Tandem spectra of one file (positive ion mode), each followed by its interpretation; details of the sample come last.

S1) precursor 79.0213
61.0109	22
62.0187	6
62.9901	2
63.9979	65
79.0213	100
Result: C2H6OS, seen as [M+H]+; assigned to Dimethyl sulfoxide, C[S+](C)[O-]. Elutes at 782 s.
Ranked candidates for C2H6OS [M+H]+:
0.90 Dimethyl sulfoxide, C[S+](C)[O-]
0.10 something else
Fragment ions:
m/z 61.0109 C2H5S+ (loss of H2O)
m/z 79.0213 precursor

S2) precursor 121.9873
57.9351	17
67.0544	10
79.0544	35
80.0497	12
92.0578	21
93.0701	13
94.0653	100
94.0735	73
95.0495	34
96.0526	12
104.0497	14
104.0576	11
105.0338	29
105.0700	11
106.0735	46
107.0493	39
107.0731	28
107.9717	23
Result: No confident formula. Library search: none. Elutes at 763 s.

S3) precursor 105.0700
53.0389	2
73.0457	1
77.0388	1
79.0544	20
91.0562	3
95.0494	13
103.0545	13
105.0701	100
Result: Composition C8H9+; not identified further. Elutes at 768 s.

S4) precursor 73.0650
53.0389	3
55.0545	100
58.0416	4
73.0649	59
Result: Ion C4H9O+, likely [M+H]+ of C4H8O; structure open. Elutes at 766 s.
Ranked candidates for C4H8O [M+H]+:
0.47 Butanone, CCC(C)=O
0.11 2-methylpropanal, CC(C)C=O
0.42 something else
Fragment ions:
m/z 55.0545 C4H7+ (loss of H2O)
m/z 73.0649 precursor

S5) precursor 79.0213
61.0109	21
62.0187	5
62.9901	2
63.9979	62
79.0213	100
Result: C2H6OS, seen as [M+H]+; assigned to Dimethyl sulfoxide, C[S+](C)[O-]. Elutes at 771 s.
Ranked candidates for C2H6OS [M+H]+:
0.90 Dimethyl sulfoxide, C[S+](C)[O-]
0.10 something else
Fragment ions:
m/z 61.0109 C2H5S+ (loss of H2O)
m/z 79.0213 precursor

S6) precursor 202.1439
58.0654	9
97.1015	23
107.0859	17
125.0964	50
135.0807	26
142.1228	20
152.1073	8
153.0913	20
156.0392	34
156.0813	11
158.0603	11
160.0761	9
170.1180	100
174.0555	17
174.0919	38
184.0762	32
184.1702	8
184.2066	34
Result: Losses from the precursor: CH4O to 170.1180, C2H4O2 to 142.1228. By mass alone: 170.1180 C9H16NO2+, 142.1228 C8H16NO+, 125.0964 C8H13O+, 97.1015 C7H13+, 58.0654 C3H8N+. No confident formula. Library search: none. Elutes at 772 s.

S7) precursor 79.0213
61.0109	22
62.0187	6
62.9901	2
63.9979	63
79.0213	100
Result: C2H6OS, seen as [M+H]+; assigned to Dimethyl sulfoxide, C[S+](C)[O-]. Elutes at 760 s.
Ranked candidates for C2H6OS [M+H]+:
0.90 Dimethyl sulfoxide, C[S+](C)[O-]
0.10 something else
Fragment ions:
m/z 61.0109 C2H5S+ (loss of H2O)
m/z 79.0213 precursor

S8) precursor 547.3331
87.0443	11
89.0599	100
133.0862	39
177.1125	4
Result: [M+H]+ of C24H50O13, probably dodecaethylene glycol, OCCOCCOCCOCCOCCOCCOCCOCCOCCOCCOCCOCCO. Class: Organooxygen compounds. Elutes at 769 s.
Ranked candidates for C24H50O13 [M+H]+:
0.84 dodecaethylene glycol, OCCOCCOCCOCCOCCOCCOCCOCCOCCOCCOCCOCCO
0.16 something else
Fragment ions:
m/z 87.0443 C4H7O2+
m/z 89.0599 C4H9O2+ (piece *CCOCCO)
m/z 133.0862 C6H13O3+ (piece *CCOCCOCCO)

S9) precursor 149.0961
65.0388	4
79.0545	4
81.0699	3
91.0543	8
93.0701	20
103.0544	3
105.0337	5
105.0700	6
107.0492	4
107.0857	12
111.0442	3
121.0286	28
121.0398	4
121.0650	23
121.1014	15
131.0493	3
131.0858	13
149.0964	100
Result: Composition C10H13O+; not identified further. Elutes at 775 s.
Fragment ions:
m/z 65.0388 C5H5+ (loss of C5H8O)
m/z 79.0545 C6H7+ (loss of C4H6O)
m/z 81.0699 C6H9+ (loss of C4H4O)
m/z 91.0543 C7H7+ (loss of C3H6O)
m/z 93.0701 C7H9+ (loss of C3H4O)
m/z 103.0544 C8H7+ (loss of C2H6O)
m/z 105.0337 C7H5O+ (loss of C3H8)
m/z 105.0700 C8H9+ (loss of C2H4O)
m/z 107.0492 C7H7O+ (loss of C3H6)
m/z 107.0857 C8H11+ (loss of C2H2O)
m/z 121.0650 C8H9O+ (loss of C2H4)
m/z 121.1014 C9H13+ (loss of CO)
m/z 131.0858 C10H11+ (loss of H2O)
m/z 149.0964 precursor

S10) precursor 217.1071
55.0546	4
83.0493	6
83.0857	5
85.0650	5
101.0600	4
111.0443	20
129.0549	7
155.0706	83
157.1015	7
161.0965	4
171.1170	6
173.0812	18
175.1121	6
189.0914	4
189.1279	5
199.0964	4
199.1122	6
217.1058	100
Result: Formula candidates: C10H17O5+, score 0.82. Top candidate: [M+H]+ of C10H16O5. If C10H17O5+: fragment formulas: 199.0964 C10H15O4+, 173.0812 C8H13O4+, 155.0706 C8H11O3+, 129.0549 C6H9O3+, 111.0443 C6H7O2+, 101.0600 C5H9O2+, 85.0650 C5H9O+, 83.0857 C6H11+, 83.0493 C5H7O+, 55.0546 C4H7+. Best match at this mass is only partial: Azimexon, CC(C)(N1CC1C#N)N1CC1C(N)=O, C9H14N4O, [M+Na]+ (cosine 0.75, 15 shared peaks). Elutes at 771 s.

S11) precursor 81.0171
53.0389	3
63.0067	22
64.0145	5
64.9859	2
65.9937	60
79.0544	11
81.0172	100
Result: Losses from the precursor: H2O to 63.0067. No confident formula. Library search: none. Elutes at 766 s.

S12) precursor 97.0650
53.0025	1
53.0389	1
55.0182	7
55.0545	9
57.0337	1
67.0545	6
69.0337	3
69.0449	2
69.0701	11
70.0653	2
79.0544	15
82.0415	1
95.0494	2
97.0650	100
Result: Losses from the precursor: H2O to 79.0544, CO to 69.0701, C2H2O to 55.0545, C3H6 to 55.0182. By mass alone: 95.0494 C6H7O+, 79.0544 C6H7+, 69.0701 C5H9+, 69.0449 C3H5N2+, 69.0337 C4H5O+, 67.0545 C5H7+, 55.0545 C4H7+, 55.0182 C3H3O+, 53.0389 C4H5+. No confident formula. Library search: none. Elutes at 773 s.

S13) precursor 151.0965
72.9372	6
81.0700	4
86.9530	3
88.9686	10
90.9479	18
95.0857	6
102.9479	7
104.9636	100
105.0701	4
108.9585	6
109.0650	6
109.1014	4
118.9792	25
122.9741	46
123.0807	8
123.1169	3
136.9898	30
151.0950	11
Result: Ion C6H15O4+, likely [M+H]+ of C6H14O4; structure open. Much of the strong signal is not assigned to this ion. Elutes at 770 s.

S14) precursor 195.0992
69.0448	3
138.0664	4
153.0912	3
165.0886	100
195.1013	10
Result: Tentative composition C9H16NaO3+. The call may need more than this one scan. Elutes at 783 s.
Fragment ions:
m/z 165.0886 C8H14NaO2+ (loss of CH2O)
m/z 195.1013 precursor

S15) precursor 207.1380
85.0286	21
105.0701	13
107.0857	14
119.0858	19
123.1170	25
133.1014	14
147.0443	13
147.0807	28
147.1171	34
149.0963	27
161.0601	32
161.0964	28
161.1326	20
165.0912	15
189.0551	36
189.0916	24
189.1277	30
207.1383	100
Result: Composition C13H19O2+; not identified further. Elutes at 783 s.
Fragment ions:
m/z 85.0286 C4H5O2+
m/z 105.0701 C8H9+
m/z 107.0857 C8H11+
m/z 119.0858 C9H11+ (loss of C4H8O2)
m/z 123.1170 C9H15+ (loss of C4H4O2)
m/z 133.1014 C10H13+ (loss of C3H6O2)
m/z 147.0807 C10H11O+ (loss of C3H8O)
m/z 147.1171 C11H15+ (loss of C2H4O2)
m/z 149.0963 C10H13O+ (loss of C3H6O)
m/z 161.0964 C11H13O+ (loss of C2H6O)
m/z 161.1326 C12H17+ (loss of CH2O2)
m/z 165.0912 C10H13O2+ (loss of C3H6)
m/z 189.1277 C13H17O+ (loss of H2O)
m/z 207.1383 precursor

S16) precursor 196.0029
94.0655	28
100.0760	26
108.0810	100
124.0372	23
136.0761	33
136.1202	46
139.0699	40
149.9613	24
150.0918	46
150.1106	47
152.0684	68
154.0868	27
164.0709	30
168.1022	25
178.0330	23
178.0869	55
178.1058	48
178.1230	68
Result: Probably not a sample metabolite as such: iron adduct ion, FeC4H12O5+. This scan alone may not settle the call. Elutes at 767 s.

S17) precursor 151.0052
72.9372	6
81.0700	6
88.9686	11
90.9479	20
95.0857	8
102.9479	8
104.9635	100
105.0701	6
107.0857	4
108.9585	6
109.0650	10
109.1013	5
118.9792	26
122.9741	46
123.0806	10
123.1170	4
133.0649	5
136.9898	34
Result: Reads as inorganic or metal-containing ion. Elutes at 779 s.

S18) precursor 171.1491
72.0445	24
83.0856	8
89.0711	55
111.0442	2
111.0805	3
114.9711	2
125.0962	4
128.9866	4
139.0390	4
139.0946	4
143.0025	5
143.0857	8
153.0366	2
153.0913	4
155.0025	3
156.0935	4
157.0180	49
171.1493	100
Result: [M+H]+ of C9H18N2O; a weak lead is 3-Cyclohexyl-1,1-dimethylurea, CN(C)C(=O)NC1CCCCC1 or something close to it. Elutes at 778 s.
Ranked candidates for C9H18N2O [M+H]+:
0.28 3-Cyclohexyl-1,1-dimethylurea, CN(C)C(=O)NC1CCCCC1
0.72 something else
Fragment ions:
m/z 72.0445 C3H6NO+ (loss of C6H13N)
m/z 83.0856 C6H11+ (loss of C3H8N2O)
m/z 89.0711 C3H9N2O+ (loss of C6H10)
m/z 111.0805 C7H11O+ (loss of C2H8N2)
m/z 125.0962 C8H13O+ (loss of CH6N2)
m/z 171.1493 precursor

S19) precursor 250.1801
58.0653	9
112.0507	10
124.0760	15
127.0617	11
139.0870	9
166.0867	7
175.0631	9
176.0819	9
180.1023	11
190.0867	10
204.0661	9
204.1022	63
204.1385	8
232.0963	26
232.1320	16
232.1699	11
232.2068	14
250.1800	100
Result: Tentative composition C15H24NO2+. This scan alone may not settle the call. Elutes at 765 s.

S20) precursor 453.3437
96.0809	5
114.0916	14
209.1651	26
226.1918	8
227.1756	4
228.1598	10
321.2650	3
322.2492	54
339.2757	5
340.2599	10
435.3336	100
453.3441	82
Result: Tentatively O=C1CCCCCNC(=O)CCCCCNC(=O)CCCCCNC(=O)CCCCCN1 (C24H44N4O4, [M+H]+). Elutes at 783 s.
Ranked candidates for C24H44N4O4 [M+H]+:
0.64 O=C1CCCCCNC(=O)CCCCCNC(=O)CCCCCNC(=O)CCCCCN1
0.36 something else
Fragment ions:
m/z 96.0809 C6H10N+
m/z 114.0916 C6H12NO+
m/z 209.1651 C12H21N2O+
m/z 226.1918 C12H24N3O+
m/z 227.1756 C12H23N2O2+
m/z 228.1598 C12H22NO3+
m/z 322.2492 C18H32N3O2+
m/z 339.2757 C18H35N4O2+
m/z 340.2599 C18H34N3O3+
m/z 435.3336 C24H43N4O3+ (loss of H2O)
m/z 453.3441 precursor

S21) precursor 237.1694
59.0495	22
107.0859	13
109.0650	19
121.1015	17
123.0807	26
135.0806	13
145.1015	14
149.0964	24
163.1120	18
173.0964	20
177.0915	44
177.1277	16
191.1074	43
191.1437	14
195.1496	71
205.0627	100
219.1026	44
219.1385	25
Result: Composition C11H25O5+; not identified further. This scan alone may not settle the call. Elutes at 769 s.

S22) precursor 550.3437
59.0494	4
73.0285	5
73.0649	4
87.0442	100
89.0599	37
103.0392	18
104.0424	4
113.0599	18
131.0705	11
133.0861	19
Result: Ion C23H52NO13+, likely [M+NH4]+ of C23H48O13; structure open. Elutes at 763 s.
Fragment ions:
m/z 59.0494 C3H7O+
m/z 73.0285 C3H5O2+
m/z 73.0649 C4H9O+
m/z 87.0442 C4H7O2+
m/z 89.0599 C4H9O2+
m/z 103.0392 C4H7O3+
m/z 113.0599 C6H9O2+
m/z 131.0705 C6H11O3+
m/z 133.0861 C6H13O3+

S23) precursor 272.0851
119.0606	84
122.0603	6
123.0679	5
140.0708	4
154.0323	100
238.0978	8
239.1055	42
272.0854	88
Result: [M+H]+ of C14H13N3OS, probably Cc1c(CSc2nc3ccccc3[nH]2)[nH]ccc1=O. Elutes at 768 s.
Ranked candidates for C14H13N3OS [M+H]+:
0.72 Cc1c(CSc2nc3ccccc3[nH]2)[nH]ccc1=O
0.28 something else
Fragment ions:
m/z 119.0606 C7H7N2+ (piece *c1nc2ccccc2[nH]1)
m/z 122.0603 C7H8NO+ (piece *Cc1[nH]ccc(=O)c1C)
m/z 154.0323 C7H8NOS+ (piece *SCc1[nH]ccc(=O)c1C)
m/z 238.0978 C14H12N3O+ (loss of H2S)
m/z 239.1055 C14H13N3O+•
m/z 272.0854 precursor

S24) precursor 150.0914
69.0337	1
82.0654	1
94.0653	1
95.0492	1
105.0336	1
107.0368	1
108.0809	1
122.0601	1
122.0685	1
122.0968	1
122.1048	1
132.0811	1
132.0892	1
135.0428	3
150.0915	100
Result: Ion C9H12NO+, likely [M+H]+ of C9H11NO; structure open. Elutes at 771 s.
Ranked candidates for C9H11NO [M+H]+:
0.16 2,5,6,7-tetrahydro-1H-quinolin-8-one, O=C1CCCC2=C1NCC=C2
0.12 3,4-Dihydro-5-(5-methyl-2-furanyl)-2H-pyrrole, Cc1ccc(C2=NCCC2)o1
0.03 2-methyl-1,5,6,7-tetrahydroindol-4-one, Cc1cc2c([nH]1)CCCC2=O
0.69 something else
Fragment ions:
m/z 69.0337 C4H5O+ (loss of C5H7N)
m/z 82.0654 C5H8N+ (loss of C4H4O)
m/z 94.0653 C6H8N+ (loss of C3H4O)
m/z 95.0492 C6H7O+ (loss of C3H5N)
m/z 105.0336 C7H5O+ (loss of C2H7N)
m/z 107.0368 C6H5NO+•
m/z 108.0809 C7H10N+ (loss of C2H2O)
m/z 122.0601 C7H8NO+ (loss of C2H4)
m/z 122.0968 C8H12N+ (loss of CO)
m/z 132.0811 C9H10N+ (loss of H2O)
m/z 150.0915 precursor

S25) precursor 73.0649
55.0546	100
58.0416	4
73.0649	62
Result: Ion C4H9O+, likely [M+H]+ of C4H8O; structure open. Elutes at 779 s.
Ranked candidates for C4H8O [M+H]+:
0.47 Butanone, CCC(C)=O
0.11 2-methylpropanal, CC(C)C=O
0.42 something else
Fragment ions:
m/z 55.0546 C4H7+ (loss of H2O)
m/z 73.0649 precursor

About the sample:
Acquired on: Q Exactive HF
Preparation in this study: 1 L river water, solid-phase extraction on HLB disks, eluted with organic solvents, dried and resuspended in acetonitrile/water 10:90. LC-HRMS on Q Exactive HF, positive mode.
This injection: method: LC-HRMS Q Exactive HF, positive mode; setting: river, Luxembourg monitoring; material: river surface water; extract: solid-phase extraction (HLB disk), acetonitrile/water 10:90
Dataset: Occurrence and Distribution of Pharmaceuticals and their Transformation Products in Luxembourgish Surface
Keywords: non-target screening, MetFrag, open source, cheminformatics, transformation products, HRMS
